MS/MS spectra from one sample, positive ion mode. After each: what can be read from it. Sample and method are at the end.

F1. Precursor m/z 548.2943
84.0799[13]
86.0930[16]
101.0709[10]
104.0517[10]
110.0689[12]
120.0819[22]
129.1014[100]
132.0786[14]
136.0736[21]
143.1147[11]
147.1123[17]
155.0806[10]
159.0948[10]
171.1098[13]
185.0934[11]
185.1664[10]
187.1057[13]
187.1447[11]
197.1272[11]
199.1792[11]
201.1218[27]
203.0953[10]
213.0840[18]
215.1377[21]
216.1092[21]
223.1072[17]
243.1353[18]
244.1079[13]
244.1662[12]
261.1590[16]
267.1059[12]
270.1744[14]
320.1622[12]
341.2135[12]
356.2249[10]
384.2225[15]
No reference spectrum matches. No confident formula. By mass alone: 101.0709 C4H9N2O+, 84.0799 C5H10N+. RT 4.0 min.

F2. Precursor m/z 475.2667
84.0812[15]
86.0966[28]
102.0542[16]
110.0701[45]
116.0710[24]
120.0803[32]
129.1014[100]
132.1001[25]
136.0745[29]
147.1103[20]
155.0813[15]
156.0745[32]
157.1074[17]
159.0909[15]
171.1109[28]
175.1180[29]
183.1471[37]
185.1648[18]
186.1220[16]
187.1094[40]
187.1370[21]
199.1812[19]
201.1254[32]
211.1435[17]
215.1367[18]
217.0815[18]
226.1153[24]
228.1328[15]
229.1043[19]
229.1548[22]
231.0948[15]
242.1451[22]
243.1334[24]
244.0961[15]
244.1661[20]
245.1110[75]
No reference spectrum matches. No confident formula. By mass alone: 159.0909 C10H11N2+, 157.1074 C6H13N4O+, 120.0803 C8H10N+, 116.0710 C5H10NO2+, 102.0542 C4H8NO2+, 86.0966 C5H12N+, 84.0812 C5H10N+. Commonly read as 159.0909 (tryptophan immonium), 120.0803 (phenylalanine immonium), 86.0966 (leucine or isoleucine immonium), though other structures fit. RT 4.0 min.

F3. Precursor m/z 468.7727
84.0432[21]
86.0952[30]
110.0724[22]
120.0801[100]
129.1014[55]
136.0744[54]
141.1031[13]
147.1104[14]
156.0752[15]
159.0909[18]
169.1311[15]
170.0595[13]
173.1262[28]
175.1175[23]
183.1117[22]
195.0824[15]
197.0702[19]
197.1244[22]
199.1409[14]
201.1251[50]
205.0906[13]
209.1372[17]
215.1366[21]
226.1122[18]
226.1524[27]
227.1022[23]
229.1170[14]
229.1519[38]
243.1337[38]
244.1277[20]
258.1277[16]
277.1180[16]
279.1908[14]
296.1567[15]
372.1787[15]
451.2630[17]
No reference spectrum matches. No confident formula. By mass alone: 159.0909 C10H11N2+, 120.0801 C8H10N+, 86.0952 C5H12N+. Commonly read as 159.0909 (tryptophan immonium), 120.0801 (phenylalanine immonium), 86.0952 (leucine or isoleucine immonium), though other structures fit. RT 4.3 min.

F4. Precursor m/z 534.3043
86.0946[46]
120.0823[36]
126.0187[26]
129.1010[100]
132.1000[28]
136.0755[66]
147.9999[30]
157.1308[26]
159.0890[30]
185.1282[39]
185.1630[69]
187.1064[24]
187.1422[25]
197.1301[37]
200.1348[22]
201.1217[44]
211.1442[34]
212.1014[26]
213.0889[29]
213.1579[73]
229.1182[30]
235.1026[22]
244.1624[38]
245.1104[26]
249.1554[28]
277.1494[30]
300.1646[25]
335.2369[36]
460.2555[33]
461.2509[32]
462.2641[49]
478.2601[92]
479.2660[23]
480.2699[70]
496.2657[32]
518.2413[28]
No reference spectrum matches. No confident formula. Losses from the precursor: 3 H2O to 480.2699. By mass alone: 126.0187 C5H4NO3+. RT 4.3 min.

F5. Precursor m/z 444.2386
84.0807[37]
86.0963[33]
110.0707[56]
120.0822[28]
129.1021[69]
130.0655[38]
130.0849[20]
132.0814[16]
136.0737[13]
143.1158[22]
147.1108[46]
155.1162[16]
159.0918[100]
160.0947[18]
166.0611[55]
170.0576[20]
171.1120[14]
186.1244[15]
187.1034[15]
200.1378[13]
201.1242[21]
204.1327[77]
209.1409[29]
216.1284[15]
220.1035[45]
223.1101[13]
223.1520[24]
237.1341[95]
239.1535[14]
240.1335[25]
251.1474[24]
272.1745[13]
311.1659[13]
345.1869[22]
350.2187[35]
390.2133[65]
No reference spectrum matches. No confident formula. By mass alone: 132.0814 C9H10N+, 130.0655 C9H8N+, 86.0963 C5H12N+, 84.0807 C5H10N+. Commonly read as 130.0655 (indole methylene), 86.0963 (leucine or isoleucine immonium), 84.0807 (lysine or pipecolate immonium), though other structures fit. RT 4.3 min.

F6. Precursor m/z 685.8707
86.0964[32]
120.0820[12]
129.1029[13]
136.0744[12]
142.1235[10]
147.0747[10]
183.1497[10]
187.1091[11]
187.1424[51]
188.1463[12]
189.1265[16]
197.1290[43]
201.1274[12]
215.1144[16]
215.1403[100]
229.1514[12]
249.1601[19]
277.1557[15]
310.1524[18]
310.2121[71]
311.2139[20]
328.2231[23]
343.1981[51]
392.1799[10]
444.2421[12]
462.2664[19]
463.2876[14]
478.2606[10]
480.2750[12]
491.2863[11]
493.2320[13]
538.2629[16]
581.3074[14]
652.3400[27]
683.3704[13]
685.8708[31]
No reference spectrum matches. No confident formula. By mass alone: 129.1029 C6H13N2O+, 86.0964 C5H12N+. Commonly read as 86.0964 (leucine or isoleucine immonium), though other structures fit. RT 4.3 min.

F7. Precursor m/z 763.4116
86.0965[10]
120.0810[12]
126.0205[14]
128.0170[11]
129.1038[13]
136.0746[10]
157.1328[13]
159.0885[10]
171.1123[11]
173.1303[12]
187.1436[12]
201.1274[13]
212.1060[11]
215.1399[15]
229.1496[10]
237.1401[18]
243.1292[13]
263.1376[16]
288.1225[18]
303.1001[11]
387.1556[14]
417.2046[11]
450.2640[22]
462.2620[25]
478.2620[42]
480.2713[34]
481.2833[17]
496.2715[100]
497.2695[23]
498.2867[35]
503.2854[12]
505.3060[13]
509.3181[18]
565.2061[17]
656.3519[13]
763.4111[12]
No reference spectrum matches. No confident formula. By mass alone: 120.0810 C8H10N+, 86.0965 C5H12N+. RT 4.4 min.

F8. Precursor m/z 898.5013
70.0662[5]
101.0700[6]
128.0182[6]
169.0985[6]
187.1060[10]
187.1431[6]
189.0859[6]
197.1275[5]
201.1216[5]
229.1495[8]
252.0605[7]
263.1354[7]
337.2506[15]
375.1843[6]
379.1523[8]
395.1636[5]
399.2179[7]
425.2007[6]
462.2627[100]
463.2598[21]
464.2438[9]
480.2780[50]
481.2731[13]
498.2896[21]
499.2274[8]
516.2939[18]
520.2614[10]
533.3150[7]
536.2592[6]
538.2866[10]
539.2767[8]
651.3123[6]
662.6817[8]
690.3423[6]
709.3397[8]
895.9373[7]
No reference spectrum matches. No confident formula. By mass alone: 101.0700 C4H9N2O+. RT 4.7 min.

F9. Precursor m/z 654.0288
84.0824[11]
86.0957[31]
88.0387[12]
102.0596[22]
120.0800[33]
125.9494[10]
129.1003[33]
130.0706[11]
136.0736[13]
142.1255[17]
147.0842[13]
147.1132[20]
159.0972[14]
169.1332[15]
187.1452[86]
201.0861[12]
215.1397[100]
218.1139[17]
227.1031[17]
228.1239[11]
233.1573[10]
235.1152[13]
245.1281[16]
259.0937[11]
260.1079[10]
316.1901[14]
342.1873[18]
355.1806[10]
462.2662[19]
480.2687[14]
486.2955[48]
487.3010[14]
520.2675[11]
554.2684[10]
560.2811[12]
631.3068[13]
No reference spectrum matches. No confident formula. By mass alone: 120.0800 C8H10N+, 88.0387 C3H6NO2+, 86.0957 C5H12N+. Commonly read as 120.0800 (phenylalanine immonium), 86.0957 (leucine or isoleucine immonium), though other structures fit. RT 4.7 min.

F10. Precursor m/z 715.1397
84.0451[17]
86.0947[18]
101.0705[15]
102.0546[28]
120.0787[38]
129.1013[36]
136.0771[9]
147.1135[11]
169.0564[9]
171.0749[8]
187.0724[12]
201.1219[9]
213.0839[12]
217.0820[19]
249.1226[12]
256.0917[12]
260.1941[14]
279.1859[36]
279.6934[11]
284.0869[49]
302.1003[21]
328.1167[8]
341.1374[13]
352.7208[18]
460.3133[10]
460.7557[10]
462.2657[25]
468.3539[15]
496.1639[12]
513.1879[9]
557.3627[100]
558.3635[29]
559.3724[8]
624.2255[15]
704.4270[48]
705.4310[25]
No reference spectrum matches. No confident formula. By mass alone: 102.0546 C4H8NO2+, 101.0705 C4H9N2O+, 84.0451 C4H6NO+. Commonly read as 84.0451 (glutamate or glutamine fragment), though other structures fit. RT 4.8 min.

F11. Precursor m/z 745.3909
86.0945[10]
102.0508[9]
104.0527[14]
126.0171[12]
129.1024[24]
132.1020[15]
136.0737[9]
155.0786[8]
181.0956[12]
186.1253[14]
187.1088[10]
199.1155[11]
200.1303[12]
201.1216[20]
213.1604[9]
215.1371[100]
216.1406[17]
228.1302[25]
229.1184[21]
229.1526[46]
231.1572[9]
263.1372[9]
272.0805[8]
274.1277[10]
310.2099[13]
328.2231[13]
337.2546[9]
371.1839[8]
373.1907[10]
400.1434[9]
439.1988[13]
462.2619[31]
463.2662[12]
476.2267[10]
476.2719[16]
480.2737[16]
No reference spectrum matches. No confident formula. By mass alone: 132.1020 C6H14NO2+, 129.1024 C6H13N2O+. RT 4.8 min.

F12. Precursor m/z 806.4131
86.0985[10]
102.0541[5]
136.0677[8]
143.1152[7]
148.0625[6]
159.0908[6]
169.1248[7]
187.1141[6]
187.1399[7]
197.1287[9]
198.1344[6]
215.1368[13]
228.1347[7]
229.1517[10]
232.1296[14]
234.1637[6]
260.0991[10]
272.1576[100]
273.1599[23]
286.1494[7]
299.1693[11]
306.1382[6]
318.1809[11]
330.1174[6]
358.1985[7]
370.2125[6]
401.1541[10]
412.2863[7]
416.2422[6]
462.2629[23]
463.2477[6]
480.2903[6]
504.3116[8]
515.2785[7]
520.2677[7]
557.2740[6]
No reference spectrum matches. No confident formula. By mass alone: 159.0908 C10H11N2+, 102.0541 C4H8NO2+. RT 4.9 min.

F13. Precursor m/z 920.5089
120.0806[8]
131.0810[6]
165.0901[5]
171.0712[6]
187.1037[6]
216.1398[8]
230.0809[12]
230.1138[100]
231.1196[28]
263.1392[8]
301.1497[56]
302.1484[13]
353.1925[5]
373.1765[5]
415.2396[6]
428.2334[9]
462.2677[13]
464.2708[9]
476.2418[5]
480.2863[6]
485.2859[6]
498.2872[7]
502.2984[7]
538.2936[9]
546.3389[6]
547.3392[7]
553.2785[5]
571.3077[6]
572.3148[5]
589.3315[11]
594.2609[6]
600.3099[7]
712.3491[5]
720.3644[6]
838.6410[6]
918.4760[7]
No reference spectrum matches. No confident formula. By mass alone: 131.0810 C5H11N2O2+, 120.0806 C8H10N+. RT 5.1 min.

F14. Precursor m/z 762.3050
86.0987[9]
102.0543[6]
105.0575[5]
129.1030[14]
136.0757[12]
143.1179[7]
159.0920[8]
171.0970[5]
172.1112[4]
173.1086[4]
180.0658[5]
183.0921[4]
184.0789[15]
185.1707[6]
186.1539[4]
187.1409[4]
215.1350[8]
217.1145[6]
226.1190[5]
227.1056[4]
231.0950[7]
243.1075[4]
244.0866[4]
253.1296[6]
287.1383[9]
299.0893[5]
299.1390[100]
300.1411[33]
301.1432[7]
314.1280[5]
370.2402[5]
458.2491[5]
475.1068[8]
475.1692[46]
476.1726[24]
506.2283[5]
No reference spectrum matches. No confident formula. By mass alone: 143.1179 C7H15N2O+, 136.0757 C8H10NO+, 102.0543 C4H8NO2+. RT 5.6 min.

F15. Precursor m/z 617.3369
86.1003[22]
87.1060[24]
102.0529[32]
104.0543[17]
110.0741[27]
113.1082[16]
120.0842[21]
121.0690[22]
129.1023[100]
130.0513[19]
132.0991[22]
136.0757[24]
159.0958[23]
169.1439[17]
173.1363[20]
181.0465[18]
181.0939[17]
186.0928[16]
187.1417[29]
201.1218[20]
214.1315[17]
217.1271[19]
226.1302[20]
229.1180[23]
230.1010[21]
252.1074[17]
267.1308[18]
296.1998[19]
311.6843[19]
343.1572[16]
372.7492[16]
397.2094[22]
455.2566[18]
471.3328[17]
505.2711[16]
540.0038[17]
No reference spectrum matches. No confident formula. By mass alone: 136.0757 C8H10NO+, 129.1023 C6H13N2O+. Commonly read as 136.0757 (tyrosine immonium), though other structures fit. RT 5.7 min.

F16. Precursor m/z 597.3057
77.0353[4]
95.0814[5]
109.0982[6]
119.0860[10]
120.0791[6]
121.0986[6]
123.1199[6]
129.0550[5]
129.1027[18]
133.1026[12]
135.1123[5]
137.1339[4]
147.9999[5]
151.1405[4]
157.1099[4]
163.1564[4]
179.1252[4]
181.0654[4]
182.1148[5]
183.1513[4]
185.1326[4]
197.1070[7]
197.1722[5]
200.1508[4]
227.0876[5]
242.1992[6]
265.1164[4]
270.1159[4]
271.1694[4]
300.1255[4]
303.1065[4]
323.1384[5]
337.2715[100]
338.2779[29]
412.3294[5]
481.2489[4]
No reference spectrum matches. No confident formula. By mass alone: 129.1027 C6H13N2O+, 119.0860 C9H11+. RT 6.1 min.

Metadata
Organism or sample type: Mus musculus
Mass spectrometer: maXis
Health: healthy
Background: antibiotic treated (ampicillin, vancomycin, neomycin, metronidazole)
Treatment: gavage of Taurocholic acid
Extract: methanol-water (7:3)
Material: duodenum
Method: C18 reverse phase, ESI positive, maXis Impact HD
Title: Antibiotic Mice All Tissue
